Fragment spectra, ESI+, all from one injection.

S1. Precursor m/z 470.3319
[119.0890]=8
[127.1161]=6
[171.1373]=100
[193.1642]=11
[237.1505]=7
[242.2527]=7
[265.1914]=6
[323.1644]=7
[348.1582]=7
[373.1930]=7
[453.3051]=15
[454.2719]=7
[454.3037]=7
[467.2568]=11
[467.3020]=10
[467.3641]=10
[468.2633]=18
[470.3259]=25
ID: Likely formula C22H44O9 ([M+NH4]+, ion C22H48NO9+). Class: Fatty Acyls. A better scan would help confirm this. Confidence 0.92. tR 287 s.
Ranked candidates for C22H44O9 [M+NH4]+: CCCCCCCC(=O)OCCOCCOCCOCCOCCOCCOCCO, p=0.44 | CCCCC(CC)C(=O)OCCOCCOCCOCCOCCOCCOCCO, p=0.22 | not listed, p=0.34
Peaks: 453.3051: C22H45O9+ | 171.1373: C10H19O2+

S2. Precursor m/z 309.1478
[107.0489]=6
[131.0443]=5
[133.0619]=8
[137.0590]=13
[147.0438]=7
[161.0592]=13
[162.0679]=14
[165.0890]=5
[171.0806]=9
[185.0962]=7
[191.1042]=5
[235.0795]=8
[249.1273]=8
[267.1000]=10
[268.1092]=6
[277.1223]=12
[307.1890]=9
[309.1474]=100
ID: Likely formula C20H20O3 ([M+H]+, ion C20H21O3+). tR 279 s.

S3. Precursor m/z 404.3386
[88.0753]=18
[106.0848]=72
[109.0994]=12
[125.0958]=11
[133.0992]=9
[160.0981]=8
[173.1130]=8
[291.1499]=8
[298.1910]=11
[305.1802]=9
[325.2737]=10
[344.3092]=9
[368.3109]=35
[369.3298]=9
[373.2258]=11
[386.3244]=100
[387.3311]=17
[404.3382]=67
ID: Ion formula probably C22H46NO5+. A better scan would help confirm this. tR 285 s.

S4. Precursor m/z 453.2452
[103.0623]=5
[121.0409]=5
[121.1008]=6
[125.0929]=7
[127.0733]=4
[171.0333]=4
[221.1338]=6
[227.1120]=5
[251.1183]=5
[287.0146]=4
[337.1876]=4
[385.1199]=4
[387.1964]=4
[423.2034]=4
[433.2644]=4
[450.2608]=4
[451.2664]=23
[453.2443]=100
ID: By mass alone: 121.1008 C9H13+. tR 275 s.

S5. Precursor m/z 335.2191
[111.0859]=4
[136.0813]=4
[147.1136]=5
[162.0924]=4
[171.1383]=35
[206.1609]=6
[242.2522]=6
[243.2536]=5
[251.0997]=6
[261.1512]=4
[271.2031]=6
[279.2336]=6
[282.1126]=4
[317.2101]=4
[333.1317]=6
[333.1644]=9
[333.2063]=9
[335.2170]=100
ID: Ion formula probably C18H32NaO4+. tR 280 s.

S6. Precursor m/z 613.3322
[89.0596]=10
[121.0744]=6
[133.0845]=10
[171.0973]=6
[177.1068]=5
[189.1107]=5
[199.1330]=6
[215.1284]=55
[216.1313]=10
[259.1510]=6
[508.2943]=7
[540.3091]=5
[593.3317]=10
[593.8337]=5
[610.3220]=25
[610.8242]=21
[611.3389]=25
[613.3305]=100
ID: By mass alone: 89.0596 C4H9O2+. Commonly read as 89.0596 (polyethylene glycol unit), though other structures fit. tR 276 s.

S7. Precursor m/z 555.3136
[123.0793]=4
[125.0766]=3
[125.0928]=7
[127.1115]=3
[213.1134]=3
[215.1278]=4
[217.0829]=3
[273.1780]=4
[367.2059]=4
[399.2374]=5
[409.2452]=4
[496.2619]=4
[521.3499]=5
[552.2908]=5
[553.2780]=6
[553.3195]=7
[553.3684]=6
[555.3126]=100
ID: Ion formula probably C27H48NaO10+. Another ion of the same compound would help confirm this. tR 282 s.

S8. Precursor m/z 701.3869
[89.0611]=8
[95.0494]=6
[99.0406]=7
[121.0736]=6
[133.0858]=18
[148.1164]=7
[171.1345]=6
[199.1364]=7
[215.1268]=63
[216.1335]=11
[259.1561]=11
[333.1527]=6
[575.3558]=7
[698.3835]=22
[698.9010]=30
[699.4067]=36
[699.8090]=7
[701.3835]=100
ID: By mass alone: 133.0858 C6H13O3+, 95.0494 C6H7O+. Commonly read as 133.0858 (polyethylene glycol unit), though other structures fit. tR 279 s.

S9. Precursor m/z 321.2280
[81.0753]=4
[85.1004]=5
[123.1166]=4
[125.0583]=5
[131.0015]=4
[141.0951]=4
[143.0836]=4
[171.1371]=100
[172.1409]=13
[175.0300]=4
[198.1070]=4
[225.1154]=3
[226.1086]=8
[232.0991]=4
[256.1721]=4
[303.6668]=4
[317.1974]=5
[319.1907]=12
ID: Likely formula C16H32O6 ([M+H]+, ion C16H33O6+). A better scan would help confirm this. Confidence 0.72. tR 280 s.
Ranked candidates for C16H32O6 [M+H]+: 2-[2-[2-(2-hydroxyethoxy)ethoxy]ethoxy]ethyl octanoate, CCCCCCCC(=O)OCCOCCOCCOCCO, p=0.23 | CCCCC(CC)C(=O)OCCOCCOCCOCCO, p=0.05 | not listed, p=0.72
Peaks: 171.1371: C10H19O2+ | 85.1004: C6H13+

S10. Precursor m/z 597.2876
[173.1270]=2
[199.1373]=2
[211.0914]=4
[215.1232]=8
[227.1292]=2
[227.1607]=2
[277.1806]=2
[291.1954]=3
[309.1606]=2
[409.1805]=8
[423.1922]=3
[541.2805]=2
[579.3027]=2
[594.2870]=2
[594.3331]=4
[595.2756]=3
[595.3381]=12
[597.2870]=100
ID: Ion formula probably C28H46NaO12+. A better scan would help confirm this. tR 284 s.

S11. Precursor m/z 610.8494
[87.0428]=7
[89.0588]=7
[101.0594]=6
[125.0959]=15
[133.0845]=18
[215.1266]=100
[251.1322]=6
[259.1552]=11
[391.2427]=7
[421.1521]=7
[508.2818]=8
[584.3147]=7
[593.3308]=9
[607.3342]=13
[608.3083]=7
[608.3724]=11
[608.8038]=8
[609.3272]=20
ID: By mass alone: 125.0959 C8H13O+, 101.0594 C5H9O2+. tR 276 s.

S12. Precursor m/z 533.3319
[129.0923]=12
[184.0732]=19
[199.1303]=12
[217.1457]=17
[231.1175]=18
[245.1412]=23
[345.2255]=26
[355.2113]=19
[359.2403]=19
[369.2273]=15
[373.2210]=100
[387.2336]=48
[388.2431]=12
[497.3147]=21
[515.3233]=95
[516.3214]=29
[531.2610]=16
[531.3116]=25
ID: Ion formula probably C27H49O10+. A better scan would help confirm this. tR 282 s.

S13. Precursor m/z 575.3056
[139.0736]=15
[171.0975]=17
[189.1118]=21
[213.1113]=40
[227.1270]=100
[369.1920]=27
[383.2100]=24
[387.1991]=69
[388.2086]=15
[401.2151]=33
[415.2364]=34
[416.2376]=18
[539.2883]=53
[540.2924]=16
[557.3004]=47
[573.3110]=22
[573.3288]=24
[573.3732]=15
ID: Ion formula probably C28H47O12+. A better scan would help confirm this. tR 284 s.

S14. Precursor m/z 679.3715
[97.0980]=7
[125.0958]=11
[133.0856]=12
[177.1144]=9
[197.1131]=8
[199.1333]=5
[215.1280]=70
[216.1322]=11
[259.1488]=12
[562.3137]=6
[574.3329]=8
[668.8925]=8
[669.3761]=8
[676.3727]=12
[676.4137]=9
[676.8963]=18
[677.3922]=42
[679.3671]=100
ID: By mass alone: 133.0856 C6H13O3+, 125.0958 C8H13O+. Commonly read as 133.0856 (polyethylene glycol unit), though other structures fit. tR 278 s.

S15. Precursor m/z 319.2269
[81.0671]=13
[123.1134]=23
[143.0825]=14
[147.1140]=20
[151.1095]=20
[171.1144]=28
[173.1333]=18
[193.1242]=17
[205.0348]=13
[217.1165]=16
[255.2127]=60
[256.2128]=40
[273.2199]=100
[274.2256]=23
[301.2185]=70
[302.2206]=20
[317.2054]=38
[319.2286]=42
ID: Ion formula C20H31O3+; adduct and structure open. A better scan would help confirm this. tR 279 s.
